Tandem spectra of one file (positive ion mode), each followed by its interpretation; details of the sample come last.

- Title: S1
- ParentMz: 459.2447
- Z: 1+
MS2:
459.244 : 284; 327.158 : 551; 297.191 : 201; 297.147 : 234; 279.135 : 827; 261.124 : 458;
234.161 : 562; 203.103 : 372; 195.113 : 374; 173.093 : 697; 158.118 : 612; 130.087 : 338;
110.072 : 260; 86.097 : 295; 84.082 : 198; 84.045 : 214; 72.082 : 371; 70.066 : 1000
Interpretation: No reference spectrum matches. No confident formula. Fragments with one fitting formula: 173.093 C7H13N2O3+, 158.118 C8H16NO2+, 130.087 C6H12NO2+, 110.072 C5H8N3+, 86.097 C5H12N+, 84.082 C5H10N+, 70.066 C4H8N+. Commonly read as 110.072 (histidine immonium), 86.097 (leucine or isoleucine immonium), 84.082 (lysine or pipecolate immonium), though other structures fit. RT 6.0 min.

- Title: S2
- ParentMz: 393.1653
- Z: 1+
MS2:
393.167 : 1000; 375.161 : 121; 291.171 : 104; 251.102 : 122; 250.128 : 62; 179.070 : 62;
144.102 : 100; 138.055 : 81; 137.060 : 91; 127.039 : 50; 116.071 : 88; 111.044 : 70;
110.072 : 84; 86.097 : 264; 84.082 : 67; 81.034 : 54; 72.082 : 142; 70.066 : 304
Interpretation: Best ion formula, uncertain: C19H25N2O7+. Estimated probability 0.56. RT 6.0 min.
Assigned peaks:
- 70.066 C4H8N+
- 72.082 C4H10N+
- 81.034 C5H5O+
- 84.082 C5H10N+
- 86.097 C5H12N+
- 111.044 C6H7O2+
- 116.071 C5H10NO2+
- 127.039 C6H7O3+
- 137.060 C8H9O2+
- 138.055 C7H8NO2+
- 144.102 C7H14NO2+
- 291.171 C16H23N2O3+
- 393.167 C19H25N2O7+ precursor

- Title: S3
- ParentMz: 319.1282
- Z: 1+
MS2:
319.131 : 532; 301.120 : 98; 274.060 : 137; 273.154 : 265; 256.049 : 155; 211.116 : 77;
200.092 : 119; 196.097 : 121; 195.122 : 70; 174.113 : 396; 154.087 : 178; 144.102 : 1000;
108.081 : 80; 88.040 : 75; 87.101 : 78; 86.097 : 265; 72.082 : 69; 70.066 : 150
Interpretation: Best ion formula, uncertain: C16H19N2O5+. This spectrum alone may not be enough to confirm it. Estimated probability 0.60. RT 6.0 min.
Assigned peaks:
- 70.066 C4H8N+
- 72.082 C4H10N+
- 86.097 C5H12N+
- 88.040 C3H6NO2+
- 108.081 C7H10N+
- 144.102 C7H14NO2+
- 154.087 C8H12NO2+
- 196.097 C10H14NO3+
- 200.092 C9H14NO4+
- 301.120 C16H17N2O4+ (loss of H2O)
- 319.131 C16H19N2O5+ precursor

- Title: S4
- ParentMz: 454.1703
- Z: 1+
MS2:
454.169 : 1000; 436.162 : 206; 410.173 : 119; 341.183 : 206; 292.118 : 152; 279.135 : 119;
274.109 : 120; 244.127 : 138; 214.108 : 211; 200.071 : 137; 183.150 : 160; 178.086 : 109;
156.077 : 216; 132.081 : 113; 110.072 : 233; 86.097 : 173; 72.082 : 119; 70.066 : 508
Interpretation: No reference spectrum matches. No confident formula. Precursor loses H2O to 436.162, C6H10O5 to 292.118, C6H12O6 to 274.109. Fragments with one fitting formula: 156.077 C6H10N3O2+, 132.081 C9H10N+, 110.072 C5H8N3+, 86.097 C5H12N+, 70.066 C4H8N+. Commonly read as 110.072 (histidine immonium), 86.097 (leucine or isoleucine immonium), 70.066 (proline immonium), though other structures fit. RT 6.0 min.

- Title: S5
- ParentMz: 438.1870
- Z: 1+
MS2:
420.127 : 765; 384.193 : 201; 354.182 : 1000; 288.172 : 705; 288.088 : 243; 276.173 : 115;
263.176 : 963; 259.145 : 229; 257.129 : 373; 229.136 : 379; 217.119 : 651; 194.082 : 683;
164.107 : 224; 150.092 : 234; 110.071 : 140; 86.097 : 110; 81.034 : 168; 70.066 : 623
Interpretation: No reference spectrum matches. No confident formula. Fragments with one fitting formula: 164.107 C10H14NO+, 150.092 C9H12NO+, 86.097 C5H12N+, 81.034 C5H5O+, 70.066 C4H8N+. Commonly read as 70.066 (proline immonium), though other structures fit. RT 6.0 min.

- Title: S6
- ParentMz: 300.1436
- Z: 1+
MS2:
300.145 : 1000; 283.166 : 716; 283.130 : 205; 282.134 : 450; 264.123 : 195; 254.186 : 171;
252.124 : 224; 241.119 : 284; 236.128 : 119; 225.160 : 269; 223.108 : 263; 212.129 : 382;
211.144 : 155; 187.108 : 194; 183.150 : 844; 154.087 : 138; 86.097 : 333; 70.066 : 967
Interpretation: Best ion formula, uncertain: C14H22NO6+. This ion alone may not settle the call. RT 6.0 min.

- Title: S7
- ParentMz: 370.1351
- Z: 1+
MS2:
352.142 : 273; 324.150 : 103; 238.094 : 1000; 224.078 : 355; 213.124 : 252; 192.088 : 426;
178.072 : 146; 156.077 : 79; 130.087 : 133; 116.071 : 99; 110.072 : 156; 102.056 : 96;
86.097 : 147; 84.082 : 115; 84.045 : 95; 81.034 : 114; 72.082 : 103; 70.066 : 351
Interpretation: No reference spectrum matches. Formula candidates: C14H20N5O7+ (score 0.19, explains 72%). Precursor loses C5H8O4 to 238.094, C6H10O4 to 224.078. Fragments with one fitting formula: 130.087 C6H12NO2+, 116.071 C5H10NO2+, 110.072 C5H8N3+, 102.056 C4H8NO2+, 86.097 C5H12N+, 84.045 C4H6NO+, 81.034 C5H5O+, 72.082 C4H10N+. Commonly read as 110.072 (histidine immonium), though other structures fit. RT 6.0 min.

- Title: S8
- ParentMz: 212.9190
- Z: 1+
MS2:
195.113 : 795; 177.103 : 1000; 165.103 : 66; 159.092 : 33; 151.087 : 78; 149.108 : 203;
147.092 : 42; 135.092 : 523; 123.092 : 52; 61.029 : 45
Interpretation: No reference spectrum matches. No confident formula. RT 6.0 min.

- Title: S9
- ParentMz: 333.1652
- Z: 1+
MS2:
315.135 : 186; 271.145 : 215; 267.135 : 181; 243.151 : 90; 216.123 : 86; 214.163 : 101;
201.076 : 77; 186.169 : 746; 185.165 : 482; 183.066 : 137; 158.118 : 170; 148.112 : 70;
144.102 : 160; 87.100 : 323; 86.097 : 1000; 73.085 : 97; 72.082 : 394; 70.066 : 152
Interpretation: Best ion formula, uncertain: C14H25N2O7+. Estimated probability 0.51. RT 6.0 min.
Assigned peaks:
- 70.066 C4H8N+
- 72.082 C4H10N+
- 86.097 C5H12N+
- 144.102 C7H14NO2+
- 148.112 C10H14N+
- 158.118 C8H16NO2+
- 183.066 C9H11O4+
- 185.165 C10H21N2O+
- 201.076 C9H13O5+
- 216.123 C10H18NO4+
- 267.135 C13H19N2O4+ (loss of CH6O3)

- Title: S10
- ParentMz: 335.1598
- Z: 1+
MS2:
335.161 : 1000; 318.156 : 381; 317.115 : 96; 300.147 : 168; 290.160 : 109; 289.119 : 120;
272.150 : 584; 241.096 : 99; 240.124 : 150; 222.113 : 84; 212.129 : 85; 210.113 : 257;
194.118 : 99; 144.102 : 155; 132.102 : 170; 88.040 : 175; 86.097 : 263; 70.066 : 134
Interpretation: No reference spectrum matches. No confident formula. Precursor loses C2H6O to 289.119. Fragments with one fitting formula: 144.102 C7H14NO2+, 132.102 C6H14NO2+, 88.040 C3H6NO2+, 86.097 C5H12N+, 70.066 C4H8N+. Commonly read as 86.097 (leucine or isoleucine immonium), 70.066 (proline immonium), though other structures fit. RT 6.0 min.

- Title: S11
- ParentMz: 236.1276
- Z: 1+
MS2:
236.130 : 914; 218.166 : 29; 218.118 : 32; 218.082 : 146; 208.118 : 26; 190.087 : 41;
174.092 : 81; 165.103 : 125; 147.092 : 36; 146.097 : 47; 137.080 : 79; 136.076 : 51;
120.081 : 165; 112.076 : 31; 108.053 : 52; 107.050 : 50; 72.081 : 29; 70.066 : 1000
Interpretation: Ion C13H18NO3+, likely [M+H]+ of C13H17NO3; structure open. Estimated probability 0.86. RT 6.0 min.
Assigned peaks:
- 70.066 C4H8N+
- 107.050 C7H7O+
- 120.081 C8H10N+
- 136.076 C8H10NO+
- 146.097 C10H12N+ (loss of C3H6O3)
- 174.092 C11H12NO+ (loss of C2H6O2)
- 190.087 C11H12NO2+ (loss of C2H6O)
- 236.130 C13H18NO3+ precursor

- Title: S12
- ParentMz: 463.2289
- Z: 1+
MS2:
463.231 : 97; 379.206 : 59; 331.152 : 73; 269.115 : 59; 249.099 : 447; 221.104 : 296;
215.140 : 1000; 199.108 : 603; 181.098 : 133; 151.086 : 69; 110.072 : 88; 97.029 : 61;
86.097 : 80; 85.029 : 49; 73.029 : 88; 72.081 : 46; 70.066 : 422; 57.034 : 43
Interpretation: Ion C21H31N6O6+, likely [M+H]+ of C21H30N6O6; structure open. Estimated probability 0.74. RT 6.0 min.
Assigned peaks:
- 57.034 C3H5O+
- 70.066 C4H8N+
- 72.081 C4H10N+
- 73.029 C3H5O2+
- 85.029 C4H5O2+
- 86.097 C5H12N+
- 97.029 C5H5O2+
- 110.072 C5H8N3+
- 181.098 C9H13N2O2+
- 199.108 C9H15N2O3+
- 215.140 C10H19N2O3+
- 221.104 C10H13N4O2+
- 249.099 C11H13N4O3+
- 331.152 C15H19N6O3+
- 463.231 C21H31N6O6+ precursor
Candidates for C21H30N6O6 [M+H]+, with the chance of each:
- O=C(O)CCCCNC(=O)C1CCCN1C(=O)C(Cc1cnc[nH]1)NC(=O)C1CCC(=O)N1 (0.20)
- CC(C)C(NC(=O)C1CCCN1C(=O)C(Cc1cnc[nH]1)NC(=O)C1CCC(=O)N1)C(=O)O (in silico) (0.11)
- not listed (0.69)

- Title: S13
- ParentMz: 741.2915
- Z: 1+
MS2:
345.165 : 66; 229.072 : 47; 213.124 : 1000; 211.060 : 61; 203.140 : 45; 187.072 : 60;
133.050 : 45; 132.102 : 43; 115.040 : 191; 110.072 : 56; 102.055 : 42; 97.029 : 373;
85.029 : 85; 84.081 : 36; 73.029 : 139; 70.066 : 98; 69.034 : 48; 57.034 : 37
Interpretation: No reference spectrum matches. Formula candidates: C30H49N2O19+ (score 0.34, explains 78%). Fragments with one fitting formula: 115.040 C5H7O3+, 110.072 C5H8N3+, 97.029 C5H5O2+, 85.029 C4H5O2+. RT 6.0 min.

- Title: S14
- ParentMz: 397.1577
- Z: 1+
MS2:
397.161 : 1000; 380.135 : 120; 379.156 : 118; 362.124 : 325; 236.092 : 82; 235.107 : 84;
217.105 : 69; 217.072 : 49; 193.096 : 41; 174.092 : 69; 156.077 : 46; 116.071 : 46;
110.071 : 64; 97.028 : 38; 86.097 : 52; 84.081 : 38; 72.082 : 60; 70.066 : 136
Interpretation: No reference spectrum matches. No confident formula. Fragments with one fitting formula: 156.077 C6H10N3O2+, 116.071 C5H10NO2+, 97.028 C5H5O2+, 86.097 C5H12N+, 84.081 C5H10N+, 72.082 C4H10N+, 70.066 C4H8N+. Commonly read as 86.097 (leucine or isoleucine immonium), 70.066 (proline immonium), though other structures fit. RT 6.0 min.

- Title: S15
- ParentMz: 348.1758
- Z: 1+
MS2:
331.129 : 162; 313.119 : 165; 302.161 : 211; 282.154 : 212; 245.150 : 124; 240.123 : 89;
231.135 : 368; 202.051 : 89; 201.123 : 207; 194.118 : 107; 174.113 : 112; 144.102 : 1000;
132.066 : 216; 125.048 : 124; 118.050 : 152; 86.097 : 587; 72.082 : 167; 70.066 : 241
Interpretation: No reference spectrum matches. Formula candidates: C14H26N3O7+ (score 0.16, explains 74%); C16H31NO3PS+ (score 0.10, explains 70%). Fragments with one fitting formula: 174.113 C8H16NO3+, 144.102 C7H14NO2+, 132.066 C5H10NO3+, 118.050 C4H8NO3+, 86.097 C5H12N+, 72.082 C4H10N+, 70.066 C4H8N+. Commonly read as 86.097 (leucine or isoleucine immonium), 70.066 (proline immonium), though other structures fit. RT 6.0 min.

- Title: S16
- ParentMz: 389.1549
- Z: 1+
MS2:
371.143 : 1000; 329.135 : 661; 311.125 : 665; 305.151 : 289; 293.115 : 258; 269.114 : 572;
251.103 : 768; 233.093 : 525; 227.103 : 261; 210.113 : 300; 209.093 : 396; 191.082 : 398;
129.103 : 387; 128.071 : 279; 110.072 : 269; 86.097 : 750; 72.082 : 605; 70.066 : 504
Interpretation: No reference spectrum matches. No confident formula. Precursor loses C2H4O2 to 329.135, C6H10O5 to 227.103, C6H12O6 to 209.093. Fragments with one fitting formula: 129.103 C6H13N2O+, 128.071 C6H10NO2+, 110.072 C5H8N3+, 86.097 C5H12N+, 72.082 C4H10N+, 70.066 C4H8N+. Commonly read as 110.072 (histidine immonium), 86.097 (leucine or isoleucine immonium), 70.066 (proline immonium), though other structures fit. RT 6.0 min.

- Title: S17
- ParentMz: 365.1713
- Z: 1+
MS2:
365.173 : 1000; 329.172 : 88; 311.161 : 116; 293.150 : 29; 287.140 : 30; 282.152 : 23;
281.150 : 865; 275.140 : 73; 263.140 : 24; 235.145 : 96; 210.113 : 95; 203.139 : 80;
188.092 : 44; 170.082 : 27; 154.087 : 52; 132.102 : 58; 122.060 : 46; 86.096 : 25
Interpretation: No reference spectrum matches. Formula candidates: C18H25N2O6+ (score 0.12, explains 85%). Fragments with one fitting formula: 154.087 C8H12NO2+, 132.102 C6H14NO2+, 122.060 C7H8NO+. RT 6.0 min.

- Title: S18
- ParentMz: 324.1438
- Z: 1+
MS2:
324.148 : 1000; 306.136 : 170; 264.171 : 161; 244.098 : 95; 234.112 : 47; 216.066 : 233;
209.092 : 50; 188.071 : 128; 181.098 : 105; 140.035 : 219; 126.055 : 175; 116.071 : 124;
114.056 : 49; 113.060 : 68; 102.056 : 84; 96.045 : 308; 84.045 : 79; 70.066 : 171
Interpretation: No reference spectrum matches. No confident formula. Fragments with one fitting formula: 140.035 C6H6NO3+, 126.055 C6H8NO2+, 116.071 C5H10NO2+, 114.056 C5H8NO2+, 113.060 C6H9O2+, 102.056 C4H8NO2+, 96.045 C5H6NO+, 84.045 C4H6NO+, 70.066 C4H8N+. Commonly read as 84.045 (glutamate or glutamine fragment), 70.066 (proline immonium), though other structures fit. RT 6.0 min.

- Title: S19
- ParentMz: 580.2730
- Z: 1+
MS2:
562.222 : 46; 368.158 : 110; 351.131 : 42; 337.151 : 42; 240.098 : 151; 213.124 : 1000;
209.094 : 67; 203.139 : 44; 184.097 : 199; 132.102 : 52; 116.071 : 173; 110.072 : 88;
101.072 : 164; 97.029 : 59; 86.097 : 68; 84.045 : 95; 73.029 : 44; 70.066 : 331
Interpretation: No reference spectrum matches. No confident formula. Fragments with one fitting formula: 132.102 C6H14NO2+, 116.071 C5H10NO2+, 110.072 C5H8N3+, 101.072 C4H9N2O+, 97.029 C5H5O2+, 86.097 C5H12N+, 84.045 C4H6NO+, 70.066 C4H8N+. Commonly read as 70.066 (proline immonium), though other structures fit. RT 6.0 min.

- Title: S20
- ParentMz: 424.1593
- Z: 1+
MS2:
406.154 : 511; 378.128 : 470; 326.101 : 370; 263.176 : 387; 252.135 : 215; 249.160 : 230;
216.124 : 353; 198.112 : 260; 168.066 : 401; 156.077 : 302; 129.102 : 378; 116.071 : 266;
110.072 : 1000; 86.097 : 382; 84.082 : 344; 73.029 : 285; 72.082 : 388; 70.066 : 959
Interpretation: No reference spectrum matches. No confident formula. Fragments with one fitting formula: 168.066 C8H10NO3+, 156.077 C6H10N3O2+, 129.102 C6H13N2O+, 116.071 C5H10NO2+, 110.072 C5H8N3+, 86.097 C5H12N+, 84.082 C5H10N+, 73.029 C3H5O2+, 72.082 C4H10N+, 70.066 C4H8N+. Commonly read as 110.072 (histidine immonium), 86.097 (leucine or isoleucine immonium), 84.082 (lysine or pipecolate immonium), though other structures fit. RT 6.0 min.

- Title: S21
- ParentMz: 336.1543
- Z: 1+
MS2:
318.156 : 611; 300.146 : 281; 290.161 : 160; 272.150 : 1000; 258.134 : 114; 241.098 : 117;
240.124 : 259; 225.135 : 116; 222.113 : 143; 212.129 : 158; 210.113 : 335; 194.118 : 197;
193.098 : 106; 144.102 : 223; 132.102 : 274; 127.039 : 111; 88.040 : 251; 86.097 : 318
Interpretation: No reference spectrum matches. No confident formula. Fragments with one fitting formula: 144.102 C7H14NO2+, 132.102 C6H14NO2+, 127.039 C6H7O3+, 88.040 C3H6NO2+, 86.097 C5H12N+. Commonly read as 86.097 (leucine or isoleucine immonium), though other structures fit. RT 6.0 min.

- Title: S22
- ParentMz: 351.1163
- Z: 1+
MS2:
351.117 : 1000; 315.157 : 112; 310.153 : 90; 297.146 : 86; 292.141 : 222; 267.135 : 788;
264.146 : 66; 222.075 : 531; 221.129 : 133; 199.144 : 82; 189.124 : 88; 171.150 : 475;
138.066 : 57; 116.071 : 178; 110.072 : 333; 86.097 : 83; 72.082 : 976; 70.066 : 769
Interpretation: Best ion formula, uncertain: C14H20N2NaO7+. This ion alone may not settle the call. Estimated probability 0.81. RT 6.0 min.
Assigned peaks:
- 70.066 C4H8N+
- 72.082 C4H10N+
- 86.097 C5H12N+
- 116.071 C5H10NO2+
- 189.124 C8H17N2O3+
- 199.144 C10H19N2O2+
- 221.129 C12H17N2O2+
- 222.075 C9H13NNaO4+
- 267.135 C13H19N2O4+ (loss of CHNaO3)
- 351.117 C14H20N2NaO7+ precursor

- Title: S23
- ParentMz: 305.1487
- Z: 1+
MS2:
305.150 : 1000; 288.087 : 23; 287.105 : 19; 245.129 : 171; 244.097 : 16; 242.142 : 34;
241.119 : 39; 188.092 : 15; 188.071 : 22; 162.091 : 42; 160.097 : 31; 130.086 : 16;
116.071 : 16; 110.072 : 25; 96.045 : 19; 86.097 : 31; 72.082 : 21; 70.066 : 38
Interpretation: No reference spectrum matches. Formula candidates: C16H21N2O4+ (score 0.81, explains 68%). If right, neutral C16H20N2O4, [M+H]+. If C16H21N2O4+: fragment formulas: 245.129 C14H17N2O2+, 241.119 C11H17N2O4+, 188.092 C8H14NO4+, 188.071 C11H10NO2+, 162.091 C10H12NO+, 160.097 C7H14NO3+, 130.086 C6H12NO2+, 116.071 C5H10NO2+, 96.045 C5H6NO+, 86.097 C5H12N+, 72.082 C4H10N+, 70.066 C4H8N+. Precursor loses C2H4O2 to 245.129. RT 6.0 min.

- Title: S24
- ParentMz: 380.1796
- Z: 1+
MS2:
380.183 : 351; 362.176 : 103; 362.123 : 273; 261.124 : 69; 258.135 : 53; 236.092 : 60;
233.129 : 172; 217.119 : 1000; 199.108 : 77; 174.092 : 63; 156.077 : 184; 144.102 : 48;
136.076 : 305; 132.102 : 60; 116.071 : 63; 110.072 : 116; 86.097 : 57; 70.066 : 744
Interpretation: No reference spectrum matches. No confident formula. Fragments with one fitting formula: 156.077 C6H10N3O2+, 136.076 C8H10NO+, 132.102 C6H14NO2+, 116.071 C5H10NO2+, 110.072 C5H8N3+, 86.097 C5H12N+, 70.066 C4H8N+. Commonly read as 136.076 (tyrosine immonium), 70.066 (proline immonium), though other structures fit. RT 6.0 min.

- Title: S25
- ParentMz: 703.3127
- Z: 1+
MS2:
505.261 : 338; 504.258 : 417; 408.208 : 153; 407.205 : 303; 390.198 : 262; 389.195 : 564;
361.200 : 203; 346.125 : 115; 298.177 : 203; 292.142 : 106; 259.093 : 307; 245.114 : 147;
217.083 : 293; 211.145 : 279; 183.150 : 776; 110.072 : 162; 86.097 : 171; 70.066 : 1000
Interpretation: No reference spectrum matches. No confident formula. Fragments with one fitting formula: 110.072 C5H8N3+, 86.097 C5H12N+, 70.066 C4H8N+. Commonly read as 110.072 (histidine immonium), 86.097 (leucine or isoleucine immonium), 70.066 (proline immonium), though other structures fit. RT 6.0 min.

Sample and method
Source given for the study: cereal vinegar sediment (food)
Acquired on: Q Exactive HF-X
Extract: 80% methanol
Material: cereal vinegar sediment
Method: positive mode, HSS T3, Q Exactive HF-X
Data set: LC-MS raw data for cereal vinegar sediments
